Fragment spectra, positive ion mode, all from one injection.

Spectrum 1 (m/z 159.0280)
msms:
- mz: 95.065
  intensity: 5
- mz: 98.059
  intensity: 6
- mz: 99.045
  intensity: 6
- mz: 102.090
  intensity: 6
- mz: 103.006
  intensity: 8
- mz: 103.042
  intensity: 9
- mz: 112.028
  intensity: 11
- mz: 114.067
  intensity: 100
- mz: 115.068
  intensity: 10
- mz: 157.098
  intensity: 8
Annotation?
Best ion formula, uncertain: C5H4N4NaO+. This ion alone may not settle the call. Some main peaks are unassigned, so the spectrum may be mixed. Observed at 0.4 min.

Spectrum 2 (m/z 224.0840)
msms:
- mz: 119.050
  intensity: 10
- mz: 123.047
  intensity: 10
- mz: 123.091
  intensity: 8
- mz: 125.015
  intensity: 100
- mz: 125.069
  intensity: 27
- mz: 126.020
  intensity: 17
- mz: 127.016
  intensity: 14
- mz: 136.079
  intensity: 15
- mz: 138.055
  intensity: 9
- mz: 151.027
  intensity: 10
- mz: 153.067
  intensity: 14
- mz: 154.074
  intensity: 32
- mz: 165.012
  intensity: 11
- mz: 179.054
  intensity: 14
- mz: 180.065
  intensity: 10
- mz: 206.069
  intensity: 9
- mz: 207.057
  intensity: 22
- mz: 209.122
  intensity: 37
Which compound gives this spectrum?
Best ion formula, uncertain: C12H15ClNO+. Some main peaks are unassigned, so the spectrum may be mixed. Observed at 0.7 min.

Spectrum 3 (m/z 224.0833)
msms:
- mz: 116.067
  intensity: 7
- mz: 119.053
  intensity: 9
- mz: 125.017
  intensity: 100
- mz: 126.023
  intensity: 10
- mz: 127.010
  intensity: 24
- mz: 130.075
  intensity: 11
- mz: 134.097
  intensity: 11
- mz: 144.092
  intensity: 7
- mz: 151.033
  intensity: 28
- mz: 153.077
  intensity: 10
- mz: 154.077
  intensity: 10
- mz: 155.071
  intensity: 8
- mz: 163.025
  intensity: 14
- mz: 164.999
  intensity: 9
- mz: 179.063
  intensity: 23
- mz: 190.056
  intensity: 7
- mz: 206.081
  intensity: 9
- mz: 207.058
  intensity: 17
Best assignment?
Composition C12H15ClNO+; not identified further. Some main peaks are unassigned, so the spectrum may be mixed. Observed at 1.3 min.

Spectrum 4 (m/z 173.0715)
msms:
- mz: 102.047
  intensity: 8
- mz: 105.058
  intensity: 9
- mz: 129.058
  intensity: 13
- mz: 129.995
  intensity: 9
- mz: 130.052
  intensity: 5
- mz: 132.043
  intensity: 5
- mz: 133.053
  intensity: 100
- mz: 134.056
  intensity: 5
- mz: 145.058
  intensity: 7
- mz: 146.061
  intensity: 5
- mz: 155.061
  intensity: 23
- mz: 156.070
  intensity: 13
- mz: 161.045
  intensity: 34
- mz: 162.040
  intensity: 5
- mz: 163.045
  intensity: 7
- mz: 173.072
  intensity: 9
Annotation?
Reads as calcium adduct ion (CaC6H15NO2+). Observed at 1.4 min.

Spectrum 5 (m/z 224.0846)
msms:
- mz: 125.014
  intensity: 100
  label: "C7H6Cl+ (loss of C5H9NO)"
- mz: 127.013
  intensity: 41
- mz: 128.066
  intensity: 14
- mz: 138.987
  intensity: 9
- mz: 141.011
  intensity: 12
  label: "C7H6ClO+ (loss of C5H9N)"
- mz: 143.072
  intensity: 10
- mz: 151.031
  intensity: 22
  label: "C9H8Cl+ (loss of C3H7NO)"
- mz: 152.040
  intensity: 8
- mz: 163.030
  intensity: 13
  label: "C10H8Cl+ (loss of C2H7NO)"
- mz: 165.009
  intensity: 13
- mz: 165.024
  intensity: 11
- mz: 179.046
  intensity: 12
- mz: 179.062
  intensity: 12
  label: "C11H12Cl+ (loss of CH3NO)"
- mz: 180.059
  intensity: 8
  label: "C10H11ClN+ (loss of C2H4O)"
- mz: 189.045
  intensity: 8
  label: "C12H10Cl+ (loss of H2O + NH3)"
- mz: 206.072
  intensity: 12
  label: "C12H13ClN+ (loss of H2O)"
- mz: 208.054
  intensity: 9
  label: "C11H11ClNO+ (loss of CH4)"
- mz: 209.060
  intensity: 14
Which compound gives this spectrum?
[M+H]+ of C12H14ClNO; best candidate, uncertain: Norketamine, NC1(c2ccccc2Cl)CCCCC1=O. Observed at 1.8 min.
Possible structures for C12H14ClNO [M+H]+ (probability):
Norketamine, NC1(c2ccccc2Cl)CCCCC1=O: 0.58
none of these: 0.42

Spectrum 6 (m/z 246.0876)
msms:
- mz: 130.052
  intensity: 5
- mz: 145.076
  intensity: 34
  label: "C9H9N2+"
- mz: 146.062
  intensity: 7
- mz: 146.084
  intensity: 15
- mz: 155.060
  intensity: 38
  label: "C10H7N2+ (loss of C2H5NO3)"
- mz: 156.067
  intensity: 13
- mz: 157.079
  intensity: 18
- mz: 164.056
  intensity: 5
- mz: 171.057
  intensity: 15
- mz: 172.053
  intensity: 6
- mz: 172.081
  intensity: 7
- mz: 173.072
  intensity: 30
  label: "C10H9N2O+ (loss of C2H3NO2)"
- mz: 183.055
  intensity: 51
  label: "C11H7N2O+ (loss of CH5NO2)"
- mz: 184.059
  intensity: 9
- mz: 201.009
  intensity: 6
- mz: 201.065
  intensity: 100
  label: "C11H9N2O2+ (loss of CH3NO)"
- mz: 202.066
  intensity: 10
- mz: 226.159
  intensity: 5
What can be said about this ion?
Ion C12H12N3O3+, likely [M+H]+ of C12H11N3O3; structure open. A better scan would help confirm this. Observed at 2.3 min.
Possible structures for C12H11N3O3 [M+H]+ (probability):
O=CNC(Cc1cnc2ccccc2n1)C(=O)O (in silico): 0.10
none of these: 0.90

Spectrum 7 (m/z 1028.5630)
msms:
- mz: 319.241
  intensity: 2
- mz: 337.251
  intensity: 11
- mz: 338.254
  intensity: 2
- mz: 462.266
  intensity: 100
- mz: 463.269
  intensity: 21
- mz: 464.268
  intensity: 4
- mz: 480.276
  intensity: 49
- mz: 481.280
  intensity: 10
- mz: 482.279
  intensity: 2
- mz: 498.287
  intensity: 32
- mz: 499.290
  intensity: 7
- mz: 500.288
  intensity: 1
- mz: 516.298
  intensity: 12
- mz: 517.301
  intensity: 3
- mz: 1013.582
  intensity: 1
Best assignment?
Best ion formula, uncertain: C52H87N2O14S2+. The selected precursor is its M+1 isotope peak. Observed at 4.0 min.

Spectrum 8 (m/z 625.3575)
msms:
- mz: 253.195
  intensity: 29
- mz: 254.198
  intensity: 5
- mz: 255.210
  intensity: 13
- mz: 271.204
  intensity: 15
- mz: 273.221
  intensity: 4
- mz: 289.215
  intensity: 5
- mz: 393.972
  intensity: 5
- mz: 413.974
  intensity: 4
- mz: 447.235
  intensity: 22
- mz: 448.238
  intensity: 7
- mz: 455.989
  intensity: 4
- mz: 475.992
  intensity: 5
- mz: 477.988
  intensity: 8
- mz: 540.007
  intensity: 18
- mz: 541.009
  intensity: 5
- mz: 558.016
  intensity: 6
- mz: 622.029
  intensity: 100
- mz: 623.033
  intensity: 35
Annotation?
Best ion formula, uncertain: C33H53O11+. Some main peaks are unassigned, so the spectrum may be mixed. Observed at 4.7 min.

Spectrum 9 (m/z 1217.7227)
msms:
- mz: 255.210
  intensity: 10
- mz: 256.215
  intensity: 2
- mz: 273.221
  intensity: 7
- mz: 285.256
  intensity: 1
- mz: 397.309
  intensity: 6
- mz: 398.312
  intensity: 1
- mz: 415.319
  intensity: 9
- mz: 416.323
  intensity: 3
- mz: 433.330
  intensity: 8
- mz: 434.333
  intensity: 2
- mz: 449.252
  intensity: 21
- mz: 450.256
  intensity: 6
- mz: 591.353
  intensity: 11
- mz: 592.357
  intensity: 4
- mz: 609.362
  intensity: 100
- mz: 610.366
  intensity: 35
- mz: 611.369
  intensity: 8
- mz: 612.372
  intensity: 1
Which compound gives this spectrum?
Best ion formula, uncertain: C66H105O20+. This ion alone may not settle the call. Some main peaks are unassigned, so the spectrum may be mixed. Observed at 5.2 min.

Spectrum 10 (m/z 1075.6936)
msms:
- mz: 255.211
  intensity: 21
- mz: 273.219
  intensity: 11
  label: "C14H29N2O3+"
- mz: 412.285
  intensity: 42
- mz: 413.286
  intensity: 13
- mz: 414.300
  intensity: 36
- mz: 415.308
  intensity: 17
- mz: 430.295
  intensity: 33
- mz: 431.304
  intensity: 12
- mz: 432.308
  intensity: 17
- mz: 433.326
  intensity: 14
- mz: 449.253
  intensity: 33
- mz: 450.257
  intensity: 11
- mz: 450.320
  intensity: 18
  label: "C26H44NO5+"
- mz: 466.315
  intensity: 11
  label: "C26H44NO6+"
- mz: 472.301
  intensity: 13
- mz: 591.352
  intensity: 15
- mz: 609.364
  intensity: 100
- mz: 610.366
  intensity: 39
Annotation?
Best ion formula, uncertain: C52H105N2O16P2+. This ion alone may not settle the call. Observed at 5.2 min.

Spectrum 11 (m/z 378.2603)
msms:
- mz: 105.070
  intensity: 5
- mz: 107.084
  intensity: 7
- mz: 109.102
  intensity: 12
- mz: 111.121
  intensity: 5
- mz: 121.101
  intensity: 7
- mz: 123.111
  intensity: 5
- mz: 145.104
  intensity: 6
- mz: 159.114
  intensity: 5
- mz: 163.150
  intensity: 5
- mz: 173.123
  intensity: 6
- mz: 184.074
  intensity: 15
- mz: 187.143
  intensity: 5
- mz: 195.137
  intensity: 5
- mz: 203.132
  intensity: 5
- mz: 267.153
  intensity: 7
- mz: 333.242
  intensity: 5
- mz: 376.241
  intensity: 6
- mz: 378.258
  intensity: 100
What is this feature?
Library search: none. No formula scored well. Losses from the precursor: CH3NO to 333.242. By mass alone: 121.101 C9H13+, 109.102 C8H13+, 105.070 C8H9+. Observed at 6.1 min.

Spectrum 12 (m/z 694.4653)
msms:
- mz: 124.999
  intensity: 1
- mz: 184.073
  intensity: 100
  label: "C5H15NO4P+"
- mz: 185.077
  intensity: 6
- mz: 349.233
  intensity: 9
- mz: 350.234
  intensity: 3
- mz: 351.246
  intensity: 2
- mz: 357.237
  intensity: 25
  label: "C16H38O6P+"
- mz: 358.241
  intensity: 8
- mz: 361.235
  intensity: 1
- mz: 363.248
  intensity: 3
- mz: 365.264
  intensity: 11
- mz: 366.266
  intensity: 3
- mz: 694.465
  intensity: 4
  label: "precursor"
Annotation?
Probably PC 27:1;O2, C35H68NO10P, as [M+H]+. Observed at 6.9 min.

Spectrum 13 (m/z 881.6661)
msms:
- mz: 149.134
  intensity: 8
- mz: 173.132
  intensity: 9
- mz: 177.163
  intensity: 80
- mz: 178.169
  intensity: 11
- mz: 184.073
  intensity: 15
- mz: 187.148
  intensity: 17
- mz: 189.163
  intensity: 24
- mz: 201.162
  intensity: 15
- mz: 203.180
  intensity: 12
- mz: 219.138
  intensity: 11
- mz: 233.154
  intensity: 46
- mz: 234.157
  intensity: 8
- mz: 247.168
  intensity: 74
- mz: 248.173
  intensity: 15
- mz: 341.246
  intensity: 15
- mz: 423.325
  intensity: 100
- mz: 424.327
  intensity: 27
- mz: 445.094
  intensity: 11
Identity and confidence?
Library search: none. No formula scored well. By mass alone: 173.132 C13H17+, 149.134 C11H17+. Observed at 7.4 min.

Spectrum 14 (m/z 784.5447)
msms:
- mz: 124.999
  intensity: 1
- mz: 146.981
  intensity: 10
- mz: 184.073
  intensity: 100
  label: "C5H15NO4P+"
- mz: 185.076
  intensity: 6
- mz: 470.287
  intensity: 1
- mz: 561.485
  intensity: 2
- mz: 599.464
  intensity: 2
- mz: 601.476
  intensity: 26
  label: "C38H66O3P+"
- mz: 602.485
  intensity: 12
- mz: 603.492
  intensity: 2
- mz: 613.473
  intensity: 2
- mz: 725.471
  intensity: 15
  label: "C40H70O9P+ (loss of C3H9N)"
- mz: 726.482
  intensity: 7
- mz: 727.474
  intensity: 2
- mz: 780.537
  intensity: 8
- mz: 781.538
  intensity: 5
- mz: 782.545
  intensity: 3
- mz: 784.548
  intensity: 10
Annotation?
Best ion formula, uncertain: C43H79NO9P+. Observed at 8.1 min.

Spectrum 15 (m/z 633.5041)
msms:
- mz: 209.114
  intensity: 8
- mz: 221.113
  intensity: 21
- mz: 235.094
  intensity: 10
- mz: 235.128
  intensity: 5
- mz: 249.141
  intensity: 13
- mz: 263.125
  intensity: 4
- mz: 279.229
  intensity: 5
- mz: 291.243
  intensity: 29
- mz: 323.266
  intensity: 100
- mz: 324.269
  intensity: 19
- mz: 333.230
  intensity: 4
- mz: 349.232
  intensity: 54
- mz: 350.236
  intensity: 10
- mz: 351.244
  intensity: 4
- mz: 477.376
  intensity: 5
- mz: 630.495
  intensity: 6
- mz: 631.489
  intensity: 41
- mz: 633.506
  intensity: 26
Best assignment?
Best ion formula, uncertain: C39H69O6+. A better scan would help confirm this. Some main peaks are unassigned, so the spectrum may be mixed. Observed at 8.9 min.

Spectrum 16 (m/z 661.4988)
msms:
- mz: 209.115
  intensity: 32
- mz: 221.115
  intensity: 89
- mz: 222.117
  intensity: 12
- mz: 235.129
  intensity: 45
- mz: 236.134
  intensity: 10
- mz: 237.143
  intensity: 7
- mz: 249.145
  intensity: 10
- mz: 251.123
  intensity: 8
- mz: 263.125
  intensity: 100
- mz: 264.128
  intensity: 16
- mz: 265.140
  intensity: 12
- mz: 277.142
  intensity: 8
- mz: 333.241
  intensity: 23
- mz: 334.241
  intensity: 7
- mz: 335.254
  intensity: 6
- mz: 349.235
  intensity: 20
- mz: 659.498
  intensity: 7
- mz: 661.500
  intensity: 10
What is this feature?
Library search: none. Tentative formulas, best first: C35H69N2O9+ (89% of fragment height). Observed at 9.2 min.

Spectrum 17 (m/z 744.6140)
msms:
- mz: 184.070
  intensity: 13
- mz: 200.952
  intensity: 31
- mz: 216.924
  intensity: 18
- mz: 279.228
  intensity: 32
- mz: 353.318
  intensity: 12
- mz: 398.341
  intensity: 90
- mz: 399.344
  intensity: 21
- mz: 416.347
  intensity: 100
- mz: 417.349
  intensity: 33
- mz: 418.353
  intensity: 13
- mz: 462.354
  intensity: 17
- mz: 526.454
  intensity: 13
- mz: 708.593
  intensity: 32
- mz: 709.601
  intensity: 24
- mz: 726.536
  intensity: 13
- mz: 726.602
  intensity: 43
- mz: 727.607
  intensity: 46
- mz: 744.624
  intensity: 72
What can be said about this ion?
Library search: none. No formula scored well. Losses from the precursor: H2O to 726.602, 2 H2O to 708.593. Observed at 9.7 min.

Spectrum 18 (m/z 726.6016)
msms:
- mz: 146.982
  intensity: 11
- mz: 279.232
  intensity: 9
  label: "C18H31O2+"
- mz: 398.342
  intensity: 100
  label: "C27H44NO+"
- mz: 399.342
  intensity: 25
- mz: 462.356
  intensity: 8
  label: "C28H48NO4+"
- mz: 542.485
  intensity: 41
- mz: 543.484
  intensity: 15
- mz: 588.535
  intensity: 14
  label: "C38H70NO3+"
- mz: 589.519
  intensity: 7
  label: "C38H69O4+"
- mz: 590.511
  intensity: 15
  label: "C37H68NO4+"
- mz: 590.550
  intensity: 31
  label: "C38H72NO3+"
- mz: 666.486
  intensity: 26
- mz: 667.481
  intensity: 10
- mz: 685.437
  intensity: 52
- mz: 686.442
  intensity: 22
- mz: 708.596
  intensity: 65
  label: "C46H78NO4+ (loss of H2O)"
- mz: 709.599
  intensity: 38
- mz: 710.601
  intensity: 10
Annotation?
Best ion formula, uncertain: C46H80NO5+. Observed at 10.2 min.

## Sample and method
Source given for the study: animalia
MS platform: maXis
Preparation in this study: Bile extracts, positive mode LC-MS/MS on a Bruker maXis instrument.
Method: positive mode LC-MS/MS, maXis
Material: bile
Data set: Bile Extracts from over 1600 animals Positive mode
Keywords: Bile Acids, Animals, Bile Salts
Accession: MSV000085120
